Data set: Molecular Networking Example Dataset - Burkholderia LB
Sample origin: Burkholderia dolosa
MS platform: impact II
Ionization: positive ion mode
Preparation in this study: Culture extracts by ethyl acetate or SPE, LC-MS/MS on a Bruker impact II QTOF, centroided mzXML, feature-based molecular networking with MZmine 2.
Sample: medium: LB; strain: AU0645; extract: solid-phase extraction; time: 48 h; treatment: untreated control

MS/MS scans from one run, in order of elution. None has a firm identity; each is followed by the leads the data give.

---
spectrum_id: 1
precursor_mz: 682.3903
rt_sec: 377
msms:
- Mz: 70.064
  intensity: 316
  ion: "C4H8N+"
- Mz: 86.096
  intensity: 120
  ion: "C5H12N+"
- Mz: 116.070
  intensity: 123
  ion: "C5H10NO2+"
- Mz: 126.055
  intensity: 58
  ion: "C6H8NO2+"
- Mz: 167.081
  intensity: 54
  ion: "C8H11N2O2+"
- Mz: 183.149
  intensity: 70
  ion: "C10H19N2O+"
- Mz: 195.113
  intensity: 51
  ion: "C10H15N2O2+"
- Mz: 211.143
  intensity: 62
  ion: "C11H19N2O2+"
- Mz: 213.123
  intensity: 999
  ion: "C10H17N2O3+"
- Mz: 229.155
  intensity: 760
  ion: "C11H21N2O3+"
- Mz: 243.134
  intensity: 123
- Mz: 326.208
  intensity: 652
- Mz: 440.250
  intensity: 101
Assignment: Tentative composition C35H52N7O7+.

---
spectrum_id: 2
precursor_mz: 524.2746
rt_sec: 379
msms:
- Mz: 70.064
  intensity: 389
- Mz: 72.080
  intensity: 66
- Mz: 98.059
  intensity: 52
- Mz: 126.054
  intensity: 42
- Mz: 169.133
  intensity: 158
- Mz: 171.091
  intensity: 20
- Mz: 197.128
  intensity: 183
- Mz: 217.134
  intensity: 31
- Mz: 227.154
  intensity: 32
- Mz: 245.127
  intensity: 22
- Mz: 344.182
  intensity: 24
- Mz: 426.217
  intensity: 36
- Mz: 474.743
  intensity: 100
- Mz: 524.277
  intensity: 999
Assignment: By mass alone: 72.080 C4H10N+, 70.064 C4H8N+. No confident formula. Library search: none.

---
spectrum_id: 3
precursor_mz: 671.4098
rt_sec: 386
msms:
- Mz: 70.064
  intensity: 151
  ion: "C4H8N+"
- Mz: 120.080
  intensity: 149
  ion: "C8H10N+"
- Mz: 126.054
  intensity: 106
  ion: "C6H8NO2+"
- Mz: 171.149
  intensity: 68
  ion: "C9H19N2O+"
- Mz: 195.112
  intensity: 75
  ion: "C10H15N2O2+"
- Mz: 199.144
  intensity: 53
  ion: "C10H19N2O2+"
- Mz: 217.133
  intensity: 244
  ion: "C13H17N2O+"
- Mz: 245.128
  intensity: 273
  ion: "C14H17N2O2+"
- Mz: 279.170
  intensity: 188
  ion: "C15H23N2O3+"
- Mz: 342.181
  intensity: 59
  ion: "C19H24N3O3+"
- Mz: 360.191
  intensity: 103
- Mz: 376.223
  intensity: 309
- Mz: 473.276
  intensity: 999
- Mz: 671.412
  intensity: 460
  ion: "precursor"
Assignment: [M+H]+ of C35H54N6O7; a weak lead is CC(C)CC(NC(=O)C(Cc1ccccc1)NC(=O)C1CCCN1C(=O)C1CCCN1C(=O)C(NC(=O)C(N)C(C)C)C(C)C)C(=O)O or something close to it. Class: Polypeptides.
Chance of each structure for C35H54N6O7 [M+H]+: CC(C)CC(NC(=O)C(Cc1ccccc1)NC(=O)C1CCCN1C(=O)C1CCCN1C(=O)C(NC(=O)C(N)C(C)C)C(C)C)C(=O)O 0.56; CCC(C)C(NC(=O)C(Cc1ccccc1)NC(=O)C1CCCN1C(=O)C1CCCN1C(=O)C(NC(=O)C(N)C(C)C)C(C)C)C(=O)O (in silico) 0.05; not listed 0.39

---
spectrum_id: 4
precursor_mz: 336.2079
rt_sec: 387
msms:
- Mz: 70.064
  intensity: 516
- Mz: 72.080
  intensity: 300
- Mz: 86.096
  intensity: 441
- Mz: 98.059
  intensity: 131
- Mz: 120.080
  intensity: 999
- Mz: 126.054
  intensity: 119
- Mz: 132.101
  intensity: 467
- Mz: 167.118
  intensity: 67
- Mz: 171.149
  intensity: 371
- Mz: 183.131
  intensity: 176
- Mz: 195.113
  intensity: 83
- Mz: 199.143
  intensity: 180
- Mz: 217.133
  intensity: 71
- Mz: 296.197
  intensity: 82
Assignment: By mass alone: 86.096 C5H12N+, 72.080 C4H10N+, 70.064 C4H8N+. No confident formula. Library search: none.

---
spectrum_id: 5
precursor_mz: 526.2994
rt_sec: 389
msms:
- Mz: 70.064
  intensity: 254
  ion: "C4H8N+"
- Mz: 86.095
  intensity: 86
  ion: "C5H12N+"
- Mz: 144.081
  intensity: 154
  ion: "C10H10N+"
- Mz: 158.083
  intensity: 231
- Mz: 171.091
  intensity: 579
  ion: "C11H11N2+"
- Mz: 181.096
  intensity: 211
  ion: "C9H13N2O2+"
- Mz: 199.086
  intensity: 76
  ion: "C12H11N2O+"
- Mz: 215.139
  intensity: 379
  ion: "C10H19N2O3+"
- Mz: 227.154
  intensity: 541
  ion: "C15H19N2+"
- Mz: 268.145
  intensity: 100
  ion: "C16H18N3O+"
- Mz: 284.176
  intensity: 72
  ion: "C17H22N3O+"
- Mz: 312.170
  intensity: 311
  ion: "C18H22N3O2+"
- Mz: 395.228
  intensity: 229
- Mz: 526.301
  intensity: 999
  ion: "precursor"
Assignment: Tentative composition C28H40N5O5+.
Chance of each structure for C28H39N5O5 [M+H]+: CC(C)CC1NC(C(=O)NCC(=O)N2CCCC2C(=O)NC(C(=O)O)C(C)C)Cc2c[nH]c3cccc1c23 (in silico) 0.11; not listed 0.89

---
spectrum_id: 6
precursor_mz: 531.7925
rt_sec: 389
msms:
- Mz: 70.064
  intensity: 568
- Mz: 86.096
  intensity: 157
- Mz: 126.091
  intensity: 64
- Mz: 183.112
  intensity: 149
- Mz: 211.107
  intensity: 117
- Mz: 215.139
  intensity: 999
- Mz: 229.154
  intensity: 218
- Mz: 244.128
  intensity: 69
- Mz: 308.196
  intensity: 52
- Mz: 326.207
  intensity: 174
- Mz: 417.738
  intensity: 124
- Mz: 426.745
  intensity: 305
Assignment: By mass alone: 86.096 C5H12N+, 70.064 C4H8N+. No confident formula. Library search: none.

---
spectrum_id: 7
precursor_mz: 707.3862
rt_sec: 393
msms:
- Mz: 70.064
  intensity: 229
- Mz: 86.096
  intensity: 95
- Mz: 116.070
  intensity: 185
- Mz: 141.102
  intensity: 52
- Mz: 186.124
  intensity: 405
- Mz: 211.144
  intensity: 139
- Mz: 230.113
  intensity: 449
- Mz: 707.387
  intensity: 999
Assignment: By mass alone: 116.070 C5H10NO2+, 86.096 C5H12N+, 70.064 C4H8N+. No confident formula. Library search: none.

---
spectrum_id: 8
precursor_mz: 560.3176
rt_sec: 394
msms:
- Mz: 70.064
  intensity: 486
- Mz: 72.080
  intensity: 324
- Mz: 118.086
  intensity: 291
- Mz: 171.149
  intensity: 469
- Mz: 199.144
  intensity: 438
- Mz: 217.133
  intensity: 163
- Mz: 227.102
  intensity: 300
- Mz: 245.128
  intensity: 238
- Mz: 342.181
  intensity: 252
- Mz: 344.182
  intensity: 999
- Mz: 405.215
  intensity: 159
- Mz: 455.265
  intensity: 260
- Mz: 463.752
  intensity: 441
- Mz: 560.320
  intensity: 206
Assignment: By mass alone: 118.086 C5H12NO2+, 72.080 C4H10N+, 70.064 C4H8N+. No confident formula. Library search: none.
